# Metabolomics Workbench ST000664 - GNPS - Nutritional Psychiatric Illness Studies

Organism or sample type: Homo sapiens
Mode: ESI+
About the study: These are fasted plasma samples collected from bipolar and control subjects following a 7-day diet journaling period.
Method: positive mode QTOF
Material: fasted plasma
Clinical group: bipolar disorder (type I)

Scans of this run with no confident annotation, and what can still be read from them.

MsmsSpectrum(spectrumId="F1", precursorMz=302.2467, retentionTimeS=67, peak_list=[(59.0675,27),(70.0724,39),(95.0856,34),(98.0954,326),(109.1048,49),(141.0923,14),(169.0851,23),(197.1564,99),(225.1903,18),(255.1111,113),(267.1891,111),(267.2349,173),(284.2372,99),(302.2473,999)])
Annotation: The ion is C20H32NO+.

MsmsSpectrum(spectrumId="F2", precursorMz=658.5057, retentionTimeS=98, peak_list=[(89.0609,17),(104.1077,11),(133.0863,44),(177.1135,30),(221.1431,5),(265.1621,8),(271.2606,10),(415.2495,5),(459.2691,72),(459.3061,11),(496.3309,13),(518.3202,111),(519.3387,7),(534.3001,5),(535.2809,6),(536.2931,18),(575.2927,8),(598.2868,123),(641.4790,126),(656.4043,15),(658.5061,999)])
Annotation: Mass differences fit NH3 to 641.4790. Fragments with one fitting formula: 104.1077 C5H14NO+.

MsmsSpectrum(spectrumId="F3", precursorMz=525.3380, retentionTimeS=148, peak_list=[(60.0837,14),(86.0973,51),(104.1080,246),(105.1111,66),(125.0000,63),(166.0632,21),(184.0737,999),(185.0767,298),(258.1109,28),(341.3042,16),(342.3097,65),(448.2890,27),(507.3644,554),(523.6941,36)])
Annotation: Fragments with one fitting formula: 104.1080 C5H14NO+, 86.0973 C5H12N+.

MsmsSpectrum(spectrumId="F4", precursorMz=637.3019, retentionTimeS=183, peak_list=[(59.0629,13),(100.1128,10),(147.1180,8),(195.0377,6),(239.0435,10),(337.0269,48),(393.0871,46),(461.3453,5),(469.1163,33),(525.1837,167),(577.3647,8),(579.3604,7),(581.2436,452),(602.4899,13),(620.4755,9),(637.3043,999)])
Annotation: Ion formula probably C33H51O8P2+. This ion alone may not settle the call. Confidence 0.58.
Peak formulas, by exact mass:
- 637.3043 precursor
- 581.2436 C29H43O8P2+
- 525.1837 C25H35O8P2+
- 469.1163 C21H27O8P2+
- 393.0871 C15H23O8P2+

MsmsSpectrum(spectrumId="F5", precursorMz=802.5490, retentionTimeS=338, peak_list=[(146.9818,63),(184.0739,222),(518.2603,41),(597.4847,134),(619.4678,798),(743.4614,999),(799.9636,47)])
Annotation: Ion formula probably C48H73N4O6+. What was isolated is the M+1 isotope of that ion. Confidence 0.51.

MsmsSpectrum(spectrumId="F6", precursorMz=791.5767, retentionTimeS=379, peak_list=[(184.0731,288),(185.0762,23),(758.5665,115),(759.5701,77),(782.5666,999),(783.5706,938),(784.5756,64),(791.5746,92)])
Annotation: Ion formula probably C46H81NO7P+. What was isolated is the M+1 isotope of that ion.

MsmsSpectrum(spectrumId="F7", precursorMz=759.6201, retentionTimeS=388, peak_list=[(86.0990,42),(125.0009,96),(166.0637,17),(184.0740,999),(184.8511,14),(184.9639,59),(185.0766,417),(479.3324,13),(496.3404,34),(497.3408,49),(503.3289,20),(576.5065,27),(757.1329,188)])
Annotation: A weak lead: SM 37:3;O2, C42H81N2O6P, [M+NH4]+. What was isolated is the M+1 isotope of that ion. Confidence 0.69.

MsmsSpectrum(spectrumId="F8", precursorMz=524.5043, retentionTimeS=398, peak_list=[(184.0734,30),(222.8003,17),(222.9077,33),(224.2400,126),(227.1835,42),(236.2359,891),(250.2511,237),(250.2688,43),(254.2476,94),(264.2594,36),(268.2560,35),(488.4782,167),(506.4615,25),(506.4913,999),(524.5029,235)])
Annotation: Tentative formulas, best first: C33H66NO3+, score 0.95. Top candidate: [M+H]+ of C33H65NO3. Under C33H66NO3+: assigned ions: 506.4913 C33H64NO2+, 254.2476 C16H32NO+, 236.2359 C16H30N+.
